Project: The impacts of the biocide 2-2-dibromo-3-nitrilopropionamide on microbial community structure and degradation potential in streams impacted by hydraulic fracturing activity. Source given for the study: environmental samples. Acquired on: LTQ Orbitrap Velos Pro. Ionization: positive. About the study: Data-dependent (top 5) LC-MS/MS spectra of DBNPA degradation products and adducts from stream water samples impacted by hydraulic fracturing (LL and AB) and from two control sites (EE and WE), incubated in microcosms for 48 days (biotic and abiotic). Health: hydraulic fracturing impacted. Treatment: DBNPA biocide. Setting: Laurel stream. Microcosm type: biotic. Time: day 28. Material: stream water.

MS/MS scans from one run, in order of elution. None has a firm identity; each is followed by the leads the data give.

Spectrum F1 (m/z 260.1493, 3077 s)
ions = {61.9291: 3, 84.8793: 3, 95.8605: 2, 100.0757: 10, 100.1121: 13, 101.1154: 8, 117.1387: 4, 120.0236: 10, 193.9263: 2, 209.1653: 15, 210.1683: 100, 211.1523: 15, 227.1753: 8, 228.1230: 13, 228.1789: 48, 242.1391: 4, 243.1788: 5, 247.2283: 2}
No formula scored well. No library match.

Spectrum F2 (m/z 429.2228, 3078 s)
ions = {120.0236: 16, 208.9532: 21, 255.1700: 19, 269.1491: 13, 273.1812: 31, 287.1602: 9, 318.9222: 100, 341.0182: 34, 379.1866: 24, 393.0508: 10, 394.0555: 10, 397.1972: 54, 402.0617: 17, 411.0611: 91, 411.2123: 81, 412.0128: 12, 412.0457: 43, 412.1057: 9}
No formula scored well. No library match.

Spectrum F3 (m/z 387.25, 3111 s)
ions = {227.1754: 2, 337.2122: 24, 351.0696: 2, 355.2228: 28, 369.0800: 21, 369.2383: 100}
No formula scored well. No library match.

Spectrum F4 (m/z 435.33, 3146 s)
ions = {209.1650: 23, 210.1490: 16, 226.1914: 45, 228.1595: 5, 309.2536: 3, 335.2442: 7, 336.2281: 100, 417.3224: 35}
No formula scored well. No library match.

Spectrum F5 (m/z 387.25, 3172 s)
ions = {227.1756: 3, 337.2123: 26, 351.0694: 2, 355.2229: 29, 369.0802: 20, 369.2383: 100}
No formula scored well. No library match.

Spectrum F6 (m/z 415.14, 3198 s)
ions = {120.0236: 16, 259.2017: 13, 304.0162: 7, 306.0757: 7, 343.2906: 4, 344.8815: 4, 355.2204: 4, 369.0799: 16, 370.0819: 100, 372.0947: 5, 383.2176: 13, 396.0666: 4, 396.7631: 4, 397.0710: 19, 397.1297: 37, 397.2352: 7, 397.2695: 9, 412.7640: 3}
No formula scored well. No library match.

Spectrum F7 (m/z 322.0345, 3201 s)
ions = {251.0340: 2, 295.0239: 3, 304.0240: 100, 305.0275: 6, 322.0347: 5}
No formula scored well. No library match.

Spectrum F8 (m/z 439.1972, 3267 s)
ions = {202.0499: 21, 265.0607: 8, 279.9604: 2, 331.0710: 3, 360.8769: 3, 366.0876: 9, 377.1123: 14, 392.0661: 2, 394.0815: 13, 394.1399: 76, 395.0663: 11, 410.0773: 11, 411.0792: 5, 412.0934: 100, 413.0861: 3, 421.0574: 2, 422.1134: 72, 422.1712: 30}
No formula scored well. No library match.

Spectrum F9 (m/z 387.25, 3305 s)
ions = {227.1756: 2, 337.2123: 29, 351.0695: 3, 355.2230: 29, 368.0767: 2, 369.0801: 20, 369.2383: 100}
No formula scored well. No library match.

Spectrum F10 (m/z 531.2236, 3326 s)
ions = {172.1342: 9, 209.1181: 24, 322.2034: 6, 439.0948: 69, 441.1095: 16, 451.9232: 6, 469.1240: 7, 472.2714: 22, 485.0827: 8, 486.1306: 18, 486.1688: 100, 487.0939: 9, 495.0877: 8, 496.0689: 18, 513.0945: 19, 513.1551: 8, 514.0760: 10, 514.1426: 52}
No formula scored well. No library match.

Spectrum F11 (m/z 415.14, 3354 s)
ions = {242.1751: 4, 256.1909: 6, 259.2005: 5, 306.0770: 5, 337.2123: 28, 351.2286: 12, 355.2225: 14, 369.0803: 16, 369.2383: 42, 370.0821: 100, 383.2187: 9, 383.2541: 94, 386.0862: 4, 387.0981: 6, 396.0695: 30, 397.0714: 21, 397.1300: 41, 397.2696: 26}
No formula scored well. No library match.

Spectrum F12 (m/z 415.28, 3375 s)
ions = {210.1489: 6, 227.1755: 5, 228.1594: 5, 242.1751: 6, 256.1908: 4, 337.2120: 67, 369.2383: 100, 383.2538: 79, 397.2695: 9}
No formula scored well. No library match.

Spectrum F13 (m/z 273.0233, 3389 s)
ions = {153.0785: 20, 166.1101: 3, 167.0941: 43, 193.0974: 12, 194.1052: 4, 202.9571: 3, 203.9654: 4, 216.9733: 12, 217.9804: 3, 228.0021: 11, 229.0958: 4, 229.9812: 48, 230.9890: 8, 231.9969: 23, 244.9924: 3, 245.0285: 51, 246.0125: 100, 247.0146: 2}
No formula scored well. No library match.

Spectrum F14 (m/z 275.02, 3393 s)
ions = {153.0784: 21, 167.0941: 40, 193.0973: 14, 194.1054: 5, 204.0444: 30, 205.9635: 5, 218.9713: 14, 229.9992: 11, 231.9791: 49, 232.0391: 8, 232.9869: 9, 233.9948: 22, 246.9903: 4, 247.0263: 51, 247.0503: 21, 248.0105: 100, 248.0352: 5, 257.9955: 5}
No formula scored well. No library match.

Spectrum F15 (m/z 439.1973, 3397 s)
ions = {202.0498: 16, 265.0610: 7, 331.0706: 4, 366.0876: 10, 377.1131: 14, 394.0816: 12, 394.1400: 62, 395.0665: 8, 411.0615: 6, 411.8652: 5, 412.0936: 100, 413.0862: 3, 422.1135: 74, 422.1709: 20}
No formula scored well. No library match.

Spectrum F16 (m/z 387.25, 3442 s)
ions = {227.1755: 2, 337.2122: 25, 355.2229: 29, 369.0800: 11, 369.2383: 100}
No formula scored well. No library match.

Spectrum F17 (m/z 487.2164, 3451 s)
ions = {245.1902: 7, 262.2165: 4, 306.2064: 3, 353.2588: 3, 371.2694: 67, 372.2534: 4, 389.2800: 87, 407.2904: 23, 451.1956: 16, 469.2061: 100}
No formula scored well. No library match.

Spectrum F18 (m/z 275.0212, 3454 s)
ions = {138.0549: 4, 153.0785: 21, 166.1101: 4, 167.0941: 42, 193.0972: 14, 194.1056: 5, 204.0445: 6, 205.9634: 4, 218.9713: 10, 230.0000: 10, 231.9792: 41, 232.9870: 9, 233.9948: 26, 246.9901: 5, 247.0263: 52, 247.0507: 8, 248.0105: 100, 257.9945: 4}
No formula scored well. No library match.

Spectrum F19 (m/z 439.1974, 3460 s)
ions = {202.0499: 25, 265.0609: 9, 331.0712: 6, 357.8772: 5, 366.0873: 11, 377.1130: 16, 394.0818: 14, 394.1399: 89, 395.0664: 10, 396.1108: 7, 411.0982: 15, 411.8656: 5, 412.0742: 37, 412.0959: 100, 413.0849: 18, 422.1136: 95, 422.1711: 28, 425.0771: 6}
No formula scored well. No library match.

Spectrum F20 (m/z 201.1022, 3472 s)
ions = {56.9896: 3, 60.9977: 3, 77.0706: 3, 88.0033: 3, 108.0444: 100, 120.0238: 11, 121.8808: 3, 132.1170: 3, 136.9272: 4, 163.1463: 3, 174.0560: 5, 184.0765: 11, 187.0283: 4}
No formula scored well. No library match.

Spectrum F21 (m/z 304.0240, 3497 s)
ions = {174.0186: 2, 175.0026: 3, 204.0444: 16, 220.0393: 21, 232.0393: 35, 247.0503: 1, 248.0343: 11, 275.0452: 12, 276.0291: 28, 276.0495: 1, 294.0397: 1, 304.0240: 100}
Likely metal adduct ion. Estimated probability 0.57.

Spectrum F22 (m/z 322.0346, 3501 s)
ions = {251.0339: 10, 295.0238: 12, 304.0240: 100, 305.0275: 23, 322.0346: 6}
No formula scored well. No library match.

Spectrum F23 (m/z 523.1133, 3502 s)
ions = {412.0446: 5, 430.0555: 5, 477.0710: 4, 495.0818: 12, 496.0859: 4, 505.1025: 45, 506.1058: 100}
No formula scored well. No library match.

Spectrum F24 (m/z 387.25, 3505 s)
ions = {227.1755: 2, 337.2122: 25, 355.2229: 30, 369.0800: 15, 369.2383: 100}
No formula scored well. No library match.

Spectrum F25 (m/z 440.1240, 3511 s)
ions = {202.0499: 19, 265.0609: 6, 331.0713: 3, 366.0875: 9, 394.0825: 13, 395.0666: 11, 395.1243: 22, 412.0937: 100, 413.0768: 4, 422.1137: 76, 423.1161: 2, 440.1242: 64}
No formula scored well. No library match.
